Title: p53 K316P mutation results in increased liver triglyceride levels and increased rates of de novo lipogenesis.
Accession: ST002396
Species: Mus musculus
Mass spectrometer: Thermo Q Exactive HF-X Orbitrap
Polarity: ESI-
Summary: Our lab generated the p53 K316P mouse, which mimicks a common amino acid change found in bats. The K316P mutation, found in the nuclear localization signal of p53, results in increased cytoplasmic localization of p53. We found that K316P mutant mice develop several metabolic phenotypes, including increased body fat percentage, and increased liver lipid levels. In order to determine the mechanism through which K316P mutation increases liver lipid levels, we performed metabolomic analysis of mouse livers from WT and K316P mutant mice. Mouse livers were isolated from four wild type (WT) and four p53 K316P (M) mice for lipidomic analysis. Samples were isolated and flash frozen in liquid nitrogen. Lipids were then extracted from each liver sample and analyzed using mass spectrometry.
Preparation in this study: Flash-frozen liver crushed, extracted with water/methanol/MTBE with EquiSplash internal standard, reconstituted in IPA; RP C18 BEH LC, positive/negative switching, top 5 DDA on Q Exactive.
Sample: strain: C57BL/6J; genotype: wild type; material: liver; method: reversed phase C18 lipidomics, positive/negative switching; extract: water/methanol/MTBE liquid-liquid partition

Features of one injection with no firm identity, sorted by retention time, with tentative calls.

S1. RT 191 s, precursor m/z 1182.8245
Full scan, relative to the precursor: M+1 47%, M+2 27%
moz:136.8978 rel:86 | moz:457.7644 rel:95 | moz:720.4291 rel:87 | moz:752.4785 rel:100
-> Ion formula probably C62H108N11O11-. Another ion of the same compound would help confirm this.

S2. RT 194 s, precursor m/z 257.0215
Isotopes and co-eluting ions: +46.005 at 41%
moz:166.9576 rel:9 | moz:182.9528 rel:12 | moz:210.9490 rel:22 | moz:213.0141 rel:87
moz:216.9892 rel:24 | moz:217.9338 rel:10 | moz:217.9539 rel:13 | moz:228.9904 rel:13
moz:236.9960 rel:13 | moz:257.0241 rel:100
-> Likely nickel adduct ion: NiC6H16N2O3Cl-. A better scan would help confirm this.

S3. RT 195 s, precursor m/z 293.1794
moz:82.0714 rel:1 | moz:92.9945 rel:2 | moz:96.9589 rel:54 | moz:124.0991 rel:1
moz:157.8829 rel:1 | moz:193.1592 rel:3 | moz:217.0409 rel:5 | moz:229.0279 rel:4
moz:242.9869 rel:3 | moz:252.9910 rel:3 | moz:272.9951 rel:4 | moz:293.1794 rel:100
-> Ion C14H29O4S-, likely [M-H]- of C14H30O4S; structure open.

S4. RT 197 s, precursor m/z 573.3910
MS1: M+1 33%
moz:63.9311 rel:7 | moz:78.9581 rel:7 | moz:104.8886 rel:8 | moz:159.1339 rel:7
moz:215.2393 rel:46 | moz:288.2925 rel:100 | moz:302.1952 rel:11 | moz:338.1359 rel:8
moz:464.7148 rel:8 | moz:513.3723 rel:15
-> Precursor loses C2H4O2 to 513.3723. Candidate ion formulas, none certain: C33H53N2O6- (51% of fragment height).

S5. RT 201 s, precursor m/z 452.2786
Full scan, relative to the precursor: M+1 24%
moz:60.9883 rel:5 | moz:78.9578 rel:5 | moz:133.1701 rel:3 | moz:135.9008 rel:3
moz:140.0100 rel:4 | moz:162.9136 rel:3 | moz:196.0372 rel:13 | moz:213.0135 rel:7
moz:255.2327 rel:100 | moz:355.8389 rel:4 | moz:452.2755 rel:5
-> The ion is C21H43NO7P-. A better scan would help confirm this.

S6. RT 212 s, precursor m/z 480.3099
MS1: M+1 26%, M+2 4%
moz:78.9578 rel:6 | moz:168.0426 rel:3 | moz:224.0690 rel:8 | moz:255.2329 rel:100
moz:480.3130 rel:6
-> Ion C23H47NO7P-, likely [M-H]- of C23H48NO7P; structure open. Likely class: Glycerophospholipids.
Possible structures for C23H48NO7P [M-H]- (probability): CCCCCCCCCCCCCCCC(=O)OCC(O)COP(=O)(O)OCCN(C)C, p=30% | something else, p=70%

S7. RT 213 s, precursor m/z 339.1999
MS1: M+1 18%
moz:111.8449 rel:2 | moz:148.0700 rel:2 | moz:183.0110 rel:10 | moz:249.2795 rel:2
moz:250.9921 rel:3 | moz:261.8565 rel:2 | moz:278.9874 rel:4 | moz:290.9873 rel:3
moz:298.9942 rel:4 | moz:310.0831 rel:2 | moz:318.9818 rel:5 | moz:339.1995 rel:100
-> Ion C19H31O3S-, likely [M-H]- of C19H32O3S; structure open.

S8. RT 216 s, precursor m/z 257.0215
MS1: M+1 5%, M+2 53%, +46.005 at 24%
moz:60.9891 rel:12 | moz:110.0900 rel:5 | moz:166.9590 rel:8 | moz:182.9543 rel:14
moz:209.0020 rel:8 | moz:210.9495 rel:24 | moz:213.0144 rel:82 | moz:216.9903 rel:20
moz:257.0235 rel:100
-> Likely nickel adduct ion: NiC6H16N2O3Cl-.

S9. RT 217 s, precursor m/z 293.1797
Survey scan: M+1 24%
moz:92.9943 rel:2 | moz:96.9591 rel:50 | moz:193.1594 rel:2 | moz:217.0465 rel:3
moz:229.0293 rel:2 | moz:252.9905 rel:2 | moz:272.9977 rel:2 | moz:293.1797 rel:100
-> Ion C14H29O4S-, likely [M-H]- of C14H30O4S; structure open.

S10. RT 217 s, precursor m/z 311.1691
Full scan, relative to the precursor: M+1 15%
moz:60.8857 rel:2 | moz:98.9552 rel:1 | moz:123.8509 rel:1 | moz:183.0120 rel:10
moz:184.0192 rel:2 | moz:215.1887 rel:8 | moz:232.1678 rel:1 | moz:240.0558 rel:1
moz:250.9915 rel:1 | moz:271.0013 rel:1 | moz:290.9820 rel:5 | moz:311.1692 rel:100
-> Ion C17H27O3S-, likely [M-H]- of C17H28O3S; structure open.

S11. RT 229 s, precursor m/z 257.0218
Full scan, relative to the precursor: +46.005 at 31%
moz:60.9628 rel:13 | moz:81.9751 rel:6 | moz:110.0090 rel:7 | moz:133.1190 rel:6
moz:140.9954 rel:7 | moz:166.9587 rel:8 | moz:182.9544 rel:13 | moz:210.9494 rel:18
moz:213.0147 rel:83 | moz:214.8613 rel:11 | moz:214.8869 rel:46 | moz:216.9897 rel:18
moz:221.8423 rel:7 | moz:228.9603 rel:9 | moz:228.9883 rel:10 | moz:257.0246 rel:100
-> Likely nickel adduct ion: NiC6H16N2O3Cl-.

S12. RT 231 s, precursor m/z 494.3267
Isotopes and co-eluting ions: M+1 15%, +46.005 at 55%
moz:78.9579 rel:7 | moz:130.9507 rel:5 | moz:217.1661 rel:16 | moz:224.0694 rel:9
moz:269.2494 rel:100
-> Ion C24H49NO7P-, likely [M-H]- of C24H50NO7P; structure open. Likely class: Glycerophospholipids.

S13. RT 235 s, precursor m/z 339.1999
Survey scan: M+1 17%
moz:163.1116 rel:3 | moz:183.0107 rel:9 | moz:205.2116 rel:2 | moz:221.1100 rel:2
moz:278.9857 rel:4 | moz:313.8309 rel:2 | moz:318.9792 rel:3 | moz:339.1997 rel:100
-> Ion formula probably C19H31O3S-. A better scan would help confirm this.

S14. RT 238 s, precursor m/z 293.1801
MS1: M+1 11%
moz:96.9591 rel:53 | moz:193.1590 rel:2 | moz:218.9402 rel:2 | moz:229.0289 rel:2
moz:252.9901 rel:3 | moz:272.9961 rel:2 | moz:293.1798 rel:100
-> Ion C14H29O4S-, likely [M-H]- of C14H30O4S; structure open.

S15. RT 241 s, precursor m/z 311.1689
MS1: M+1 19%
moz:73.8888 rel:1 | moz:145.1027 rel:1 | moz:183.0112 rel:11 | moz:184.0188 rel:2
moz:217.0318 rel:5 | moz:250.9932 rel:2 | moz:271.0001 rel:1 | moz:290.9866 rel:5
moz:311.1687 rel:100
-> Ion C17H27O3S-, likely [M-H]- of C17H28O3S; structure open.

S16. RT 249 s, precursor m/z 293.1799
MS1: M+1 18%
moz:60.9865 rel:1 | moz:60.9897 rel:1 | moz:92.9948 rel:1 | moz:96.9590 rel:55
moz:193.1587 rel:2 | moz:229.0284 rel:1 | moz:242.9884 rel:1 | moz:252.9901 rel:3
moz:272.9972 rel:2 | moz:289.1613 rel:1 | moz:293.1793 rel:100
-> Ion C14H29O4S-, likely [M-H]- of C14H30O4S; structure open.
